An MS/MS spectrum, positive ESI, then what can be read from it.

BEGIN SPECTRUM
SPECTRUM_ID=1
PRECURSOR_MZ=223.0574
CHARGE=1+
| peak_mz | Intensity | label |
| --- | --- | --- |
| 71.0600 | 5.4 |  |
| 72.0440 | 1.0 |  |
| 88.0211 | 2.6 |  |
| 101.0594 | 8.6 | C5H9O2+ |
| 105.0478 | 11.2 |  |
| 119.0158 | 8.6 |  |
| 123.0802 | 19.5 |  |
| 136.0115 | 1.0 |  |
| 137.0200 | 10.1 | C5H6NaO3+ |
| 163.1300 | 0.5 |  |
| 165.0898 | 0.6 |  |
| 165.1086 | 0.6 |  |
| 199.8835 | 2.9 |  |
| 205.1215 | 1.1 |  |
| 205.1405 | 3.3 |  |
| 217.8932 | 0.9 |  |
| 223.0566 | 100.0 | precursor |
END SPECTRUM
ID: Tentative composition C9H12NaO5+. Another ion of the same compound would help confirm this. tR 37 s.

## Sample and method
Mass spectrometer: LTQ Orbitrap Elite
Study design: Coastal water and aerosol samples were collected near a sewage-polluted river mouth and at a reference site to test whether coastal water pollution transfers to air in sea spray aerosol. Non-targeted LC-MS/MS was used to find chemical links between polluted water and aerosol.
Sample metadata: run type: blank
Data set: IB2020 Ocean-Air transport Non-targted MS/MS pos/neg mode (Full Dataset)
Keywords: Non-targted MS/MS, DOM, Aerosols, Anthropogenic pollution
